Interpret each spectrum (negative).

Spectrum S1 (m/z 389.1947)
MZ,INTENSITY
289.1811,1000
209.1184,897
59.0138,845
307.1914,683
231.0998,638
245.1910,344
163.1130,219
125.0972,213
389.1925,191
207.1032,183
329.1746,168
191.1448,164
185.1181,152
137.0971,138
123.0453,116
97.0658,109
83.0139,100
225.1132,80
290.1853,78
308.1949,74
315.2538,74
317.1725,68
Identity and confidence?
Precursor loses C2H4O2 to 329.1746. Small ions: 163.1130 C11H15O-, 137.0971 C9H13O-, 125.0972 C8H13O-, 123.0453 C7H7O2-, 97.0658 C6H9O-, 83.0139 C4H3O2-, 59.0138 C2H3O2-. Energy setting: 27.5.

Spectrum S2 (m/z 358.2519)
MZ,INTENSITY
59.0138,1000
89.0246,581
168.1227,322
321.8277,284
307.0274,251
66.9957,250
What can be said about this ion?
Small ions: 89.0246 C3H5O3-, 59.0138 C2H3O2-. Energy setting: 27.5.

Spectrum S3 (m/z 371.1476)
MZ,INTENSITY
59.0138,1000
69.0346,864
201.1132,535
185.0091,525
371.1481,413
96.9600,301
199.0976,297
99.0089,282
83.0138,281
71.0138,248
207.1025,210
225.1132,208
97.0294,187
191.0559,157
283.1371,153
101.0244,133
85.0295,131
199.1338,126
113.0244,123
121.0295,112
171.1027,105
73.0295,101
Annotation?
Formula candidates: C14H28O9P-, score 0.78. If C14H28O9P-: fragments: 225.1132 C12H17O4-, 207.1025 C12H15O3-, 201.1132 C10H17O4-, 199.1338 C11H19O3-, 199.0976 C10H15O4-, 191.0559 C7H11O6-, 185.0091 C7H5O6-, 171.1027 C9H15O3-, 121.0295 C7H5O2-, 113.0244 C5H5O3-, 101.0244 C4H5O3-, 99.0089 C4H3O3-, 97.0294 C5H5O2-, 85.0295 C4H5O2-, 83.0138 C4H3O2-, 73.0295 C3H5O2-, 71.0138 C3H3O2-, 69.0346 C4H5O-, 59.0138 C2H3O2-. Energy setting: 27.5.

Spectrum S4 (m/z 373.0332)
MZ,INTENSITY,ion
337.0565,1000,C15H13O9- (HCl lost)
149.0609,868,C9H9O2-
237.0403,402,C11H9O6- (C4H5ClO3 lost)
219.0298,307,C11H7O5- (C4H7ClO4 lost)
277.0353,283,C13H9O7- (C2H5ClO2 lost)
161.0245,267,C9H5O3-
177.0194,248,C9H5O4- (C6H9ClO5 lost)
233.0456,218,C12H9O5- (C3H5ClO4 lost)
115.0038,206,C4H3O4-
175.0402,165,C10H7O3- (C5H7ClO6 lost)
373.0347,153,precursor
193.0506,146,C10H9O4- (C5H5ClO5 lost)
109.0295,143,C6H5O2-
293.0659,142,
175.0247,132,C6H7O6- (C9H7ClO3 lost)
59.0138,118,C2H3O2-
99.0090,112,C4H3O3-
338.0602,109,
71.0139,98,C3H3O2-
319.0457,98,C15H11O8- (H3ClO lost)
127.0402,76,C6H7O3-
147.0454,73,C9H7O2-
Annotation?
Ion C15H14ClO9-, likely [M+Cl]- of C15H14O9; structure open. Confidence 0.79. Energy setting: 27.5.
Candidates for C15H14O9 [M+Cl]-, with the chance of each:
- O=C1CC(c2ccc(O)c(O)c2)C2(O1)C(=O)OC1C(O)COC12O (in silico), p=0.07
- O=C1CC(c2cc(O)cc(O)c2)C2(O1)C(=O)OC1C(O)COC12O, p=0.06
- O=C1CC(c2ccc(O)c(O)c2)C2(O1)C(=O)OC(C(O)CO)C2=O (in silico), p=0.04
- not listed, p=0.83

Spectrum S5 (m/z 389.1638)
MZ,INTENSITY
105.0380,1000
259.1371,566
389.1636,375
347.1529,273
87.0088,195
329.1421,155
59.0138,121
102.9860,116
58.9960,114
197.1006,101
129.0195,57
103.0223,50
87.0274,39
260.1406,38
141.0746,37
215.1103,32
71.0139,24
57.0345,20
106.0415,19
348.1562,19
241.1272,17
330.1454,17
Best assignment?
Formula candidates: C18H29O7S-, score 0.46. Precursor loses C2H2O to 347.1529. Small ions: 129.0195 C5H5O4-, 87.0088 C3H3O3-, 59.0138 C2H3O2-. Energy setting: 27.5.

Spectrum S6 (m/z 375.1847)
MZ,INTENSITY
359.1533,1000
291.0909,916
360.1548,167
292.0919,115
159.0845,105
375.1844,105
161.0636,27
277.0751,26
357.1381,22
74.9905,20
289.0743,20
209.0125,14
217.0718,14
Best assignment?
Formula candidates: C20H28N2O3P-, score 0.35; C21H28ClN2O2-, score 0.15. Energy setting: 27.5.

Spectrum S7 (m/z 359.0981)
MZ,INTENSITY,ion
71.0138,1000,C3H3O2-
359.0975,858,precursor
59.0138,751,C2H3O2-
197.0453,462,C9H9O5- (C6H10O5 lost)
197.0817,446,C10H13O4- (C5H6O6 lost)
89.0244,326,C3H5O3-
239.0560,324,C11H11O6- (C4H8O4 lost)
113.0244,309,C5H5O3-
101.0245,242,C4H5O3-
85.0294,155,C4H5O2-
153.0553,140,C8H9O3-
119.0350,104,C4H7O4-
193.0868,81,C11H13O3- (C4H6O7 lost)
211.0606,81,
121.0293,76,C7H5O2-
182.0222,72,
137.0241,66,C7H5O3-
96.9600,58,
299.0774,52,C13H15O8- (C2H4O2 lost)
196.0378,45,
95.0138,43,C5H3O2-
181.0140,43,C8H5O5- (C7H14O5 lost)
Best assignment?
Tentatively COc1cc(C(=O)OCC2OC(O)C(O)C(O)C2O)cc(OC)c1O or a related isomer (C15H20O10, [M-H]-). Class: Tannins. Confidence 0.63. Energy setting: 27.5.
Candidates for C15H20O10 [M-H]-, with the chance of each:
- COc1cc(C(=O)OCC2OC(O)C(O)C(O)C2O)cc(OC)c1O, p=0.63
- not listed, p=0.37

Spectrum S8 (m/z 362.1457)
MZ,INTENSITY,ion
61.9883,1000,
59.0137,49,C2H3O2-
191.0557,39,
173.0460,22,
161.0242,16,
93.0347,12,
Which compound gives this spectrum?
Best ion formula, uncertain: C15H24NO9-. Confidence 0.68. Energy setting: 27.5.

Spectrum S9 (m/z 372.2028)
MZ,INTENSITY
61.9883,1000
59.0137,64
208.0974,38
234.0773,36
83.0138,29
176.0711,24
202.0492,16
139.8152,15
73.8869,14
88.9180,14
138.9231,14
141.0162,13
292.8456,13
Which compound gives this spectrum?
Formula candidates: C18H30NO7-, score 0.83. Small ions: 59.0137 C2H3O2-. Energy setting: 27.5.

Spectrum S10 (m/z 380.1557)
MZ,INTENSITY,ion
380.1559,1000,precursor
146.0822,509,C6H12NO3-
71.0138,269,C3H3O2-
59.0138,152,C2H3O2-
89.0244,90,C3H5O3-
101.0244,82,C4H5O3-
71.0501,51,C4H7O-
308.1345,48,
191.0560,46,C7H11O6- (C8H15NO4 lost)
113.0245,38,C5H5O3-
88.0403,34,C3H6NO2-
119.0350,30,C4H7O4-
85.0294,26,C4H5O2-
128.0717,24,C6H10NO2-
99.0450,23,C5H7O2-
180.0349,22,
362.1455,16,
73.0294,14,
161.0454,14,
96.9600,12,
116.0351,12,
61.9881,11,
Annotation?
Likely CC(C)(COC1OC(CO)C(O)C(O)C1O)C(O)C(=O)NCCC(=O)O or a close isomer (C15H27NO10, [M-H]-). Class: Fatty Acyls. Confidence 0.70. Energy setting: 27.5.
Candidates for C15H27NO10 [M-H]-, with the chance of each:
- CC(C)(COC1OC(CO)C(O)C(O)C1O)C(O)C(=O)NCCC(=O)O, p=0.70
- not listed, p=0.30

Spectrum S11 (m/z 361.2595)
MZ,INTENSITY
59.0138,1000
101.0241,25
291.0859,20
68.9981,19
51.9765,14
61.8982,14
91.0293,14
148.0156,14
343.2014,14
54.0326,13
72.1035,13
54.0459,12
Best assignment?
Formula candidates: C19H37O6-, score 0.89. Top candidate: [M-H]- of C19H38O6. Small ions: 59.0138 C2H3O2-. Energy setting: 27.5.

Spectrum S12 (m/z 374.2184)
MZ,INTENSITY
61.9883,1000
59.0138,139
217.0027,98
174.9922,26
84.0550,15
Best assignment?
Formula candidates: C18H32NO7-, score 0.83. Small ions: 59.0138 C2H3O2-. Energy setting: 27.5.

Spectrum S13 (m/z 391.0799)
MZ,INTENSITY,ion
193.0504,1000,C10H9O4- (C6H11ClO5 lost)
134.0374,463,C8H6O2-•
178.0271,260,C9H6O4-•
59.0138,226,C2H3O2-
149.0606,177,C9H9O2-
355.1031,81,
141.0558,71,C7H9O3-
97.0659,66,C6H9O-
61.9882,64,
194.0538,53,
71.0139,49,C3H3O2-
137.0245,48,C7H5O3-
191.0560,42,C7H11O6-
96.9601,36,
120.9967,36,
89.0244,35,
101.0245,32,
121.0295,30,
85.0294,25,
113.0245,23,
123.0451,22,
255.0887,22,
What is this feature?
Tentatively COc1cc(C=CC(=O)O)ccc1OC1OC(CO)C(O)C(O)C1O or a related isomer (C16H20O9, [M+Cl]-). Confidence 0.52. Energy setting: 27.5.
Candidates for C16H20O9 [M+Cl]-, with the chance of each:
- COc1cc(C=CC(=O)O)ccc1OC1OC(CO)C(O)C(O)C1O, p=0.06
- COc1ccc(C=CC(=O)O)c(OC2OC(CO)C(O)C(O)C2O)c1, p=0.05
- not listed, p=0.89

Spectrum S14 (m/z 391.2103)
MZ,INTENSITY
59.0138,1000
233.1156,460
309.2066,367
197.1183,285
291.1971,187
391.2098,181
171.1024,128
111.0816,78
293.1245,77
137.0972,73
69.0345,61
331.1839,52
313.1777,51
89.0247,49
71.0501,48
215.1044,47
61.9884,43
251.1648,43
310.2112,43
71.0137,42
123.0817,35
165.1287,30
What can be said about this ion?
Small ions: 137.0972 C9H13O-, 111.0816 C7H11O-, 69.0345 C4H5O-, 59.0138 C2H3O2-. Energy setting: 27.5.

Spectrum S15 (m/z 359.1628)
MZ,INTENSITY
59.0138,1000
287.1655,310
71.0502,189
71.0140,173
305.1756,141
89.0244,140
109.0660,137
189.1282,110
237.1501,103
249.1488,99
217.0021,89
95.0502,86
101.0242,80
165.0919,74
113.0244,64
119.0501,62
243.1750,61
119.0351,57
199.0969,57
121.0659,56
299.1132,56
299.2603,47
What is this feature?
Small ions: 121.0659 C8H9O-, 119.0501 C8H7O-, 119.0351 C4H7O4-, 113.0244 C5H5O3-, 109.0660 C7H9O-, 101.0242 C4H5O3-, 95.0502 C6H7O-, 89.0244 C3H5O3-, 71.0502 C4H7O-, 71.0140 C3H3O2-, 59.0138 C2H3O2-. Energy setting: 27.5.

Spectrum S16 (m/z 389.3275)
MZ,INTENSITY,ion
59.0138,1000,C2H3O2-
80.9652,143,
255.2328,113,C16H31O2- (C6H14O3 lost)
197.1182,72,C11H17O3- (C11H28O2 lost)
299.0437,66,
79.9574,49,
237.2227,46,
225.0071,41,
94.9808,29,
71.0138,27,
164.9863,25,
69.0346,23,
152.9859,20,
179.1081,20,
307.2262,17,
148.9912,15,
256.2367,14,
199.1332,13,
108.8551,10,
152.0494,10,
171.0175,10,
175.1703,10,
What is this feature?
Best ion formula, uncertain: C22H45O5-. Confidence 0.85. Energy setting: 27.5.

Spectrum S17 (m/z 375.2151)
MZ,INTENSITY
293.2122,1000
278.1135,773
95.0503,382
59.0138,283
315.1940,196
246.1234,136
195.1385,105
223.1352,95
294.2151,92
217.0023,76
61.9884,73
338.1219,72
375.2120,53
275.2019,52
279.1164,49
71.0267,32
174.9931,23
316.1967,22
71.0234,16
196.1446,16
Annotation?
Precursor loses C2H4O2 to 315.1940. Small ions: 95.0503 C6H7O-, 59.0138 C2H3O2-. Energy setting: 27.5.

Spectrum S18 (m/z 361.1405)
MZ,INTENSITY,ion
343.1296,1000,
189.0431,654,C10H7NO3-•
160.0403,473,C9H6NO2-
311.1039,357,C17H15N2O4- (CH6O2 lost)
361.1400,322,precursor
267.1137,276,C16H15N2O2- (C2H6O4 lost)
161.0483,249,C9H7NO2-•
331.1298,218,C17H19N2O5- (CH2O lost)
221.0687,193,
329.1140,158,
255.1137,157,C15H15N2O2- (C3H6O4 lost)
145.0534,156,C9H7NO-•
299.1037,155,C16H15N2O4- (C2H6O2 lost)
221.0329,150,C10H7NO5-•
122.0612,142,C7H8NO-
193.0379,127,C9H7NO4-•
344.1327,106,
176.0356,97,C9H6NO3- (C9H15NO3 lost)
146.0613,85,C9H8NO-
177.0432,85,
253.0587,63,
144.0450,49,C9H6NO-
Annotation?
Ion C18H21N2O6-, likely [M-H]- of C18H22N2O6; structure open. Confidence 0.93. Energy setting: 27.5.

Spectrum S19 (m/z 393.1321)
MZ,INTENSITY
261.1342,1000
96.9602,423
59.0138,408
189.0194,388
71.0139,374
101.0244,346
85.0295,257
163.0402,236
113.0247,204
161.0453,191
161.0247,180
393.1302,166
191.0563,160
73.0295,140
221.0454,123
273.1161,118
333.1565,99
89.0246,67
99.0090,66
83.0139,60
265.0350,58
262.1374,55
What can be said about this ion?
Small ions: 113.0247 C5H5O3-, 101.0244 C4H5O3-, 99.0090 C4H3O3-, 89.0246 C3H5O3-, 85.0295 C4H5O2-, 83.0139 C4H3O2-, 73.0295 C3H5O2-, 71.0139 C3H3O2-, 59.0138 C2H3O2-. Energy setting: 27.5.

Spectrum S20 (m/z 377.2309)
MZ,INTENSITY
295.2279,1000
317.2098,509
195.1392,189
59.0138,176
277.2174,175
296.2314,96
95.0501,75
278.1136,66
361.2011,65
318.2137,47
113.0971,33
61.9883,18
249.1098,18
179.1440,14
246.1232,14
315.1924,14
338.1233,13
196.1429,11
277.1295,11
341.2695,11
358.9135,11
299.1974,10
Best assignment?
Precursor loses C2H4O2 to 317.2098. Small ions: 95.0501 C6H7O-, 59.0138 C2H3O2-. Energy setting: 27.5.

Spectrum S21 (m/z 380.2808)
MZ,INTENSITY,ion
59.0138,1000,C2H3O2-
217.0026,21,
345.2411,16,
Which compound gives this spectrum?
Ion C22H38NO4-, likely [M-H]- of C22H39NO4; structure open. Confidence 0.74. Energy setting: 27.5.

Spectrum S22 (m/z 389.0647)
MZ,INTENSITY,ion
191.0562,1000,C7H11O6- (C9H7ClO3 lost)
353.0869,111,
59.0137,83,C2H3O2-
85.0296,62,C4H5O2-
61.9884,52,
82.9541,43,ClO3-
192.0596,38,
93.0345,31,
71.0139,22,
87.0088,17,
173.0443,14,
111.0455,12,
Annotation?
[M+Cl]- of C16H18O9; best candidate, uncertain: Chlorogenic Acid, O=C(C=Cc1ccc(O)c(O)c1)OC1CC(O)(C(=O)O)CC(O)C1O. Class: Organooxygen compounds. Confidence 0.53. Energy setting: 27.5.
Candidates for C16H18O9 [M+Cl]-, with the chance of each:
- Chlorogenic Acid, O=C(C=Cc1ccc(O)c(O)c1)OC1CC(O)(C(=O)O)CC(O)C1O, p=0.53
- Cryptochlorogenic acid, O=C(C=Cc1ccc(O)c(O)c1)OC1C(O)CC(O)(C(=O)O)CC1O, p=0.14
- 1-Caffeoylquinic acid, O=C(C=Cc1ccc(O)c(O)c1)OC1(C(=O)O)CC(O)C(O)C(O)C1, p=0.08
- O=C(C=Cc1ccc(O)c(O)c1)OC(=O)C1(O)CC(O)C(O)C(O)C1, p=0.07
- not listed, p=0.18

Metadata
Organism listed for the study: Gardenia jasminoides
Acquired on: Q Exactive
Dataset: Reference metabolome of Gardenia jasminoides, several tissues, redundant spectra removed
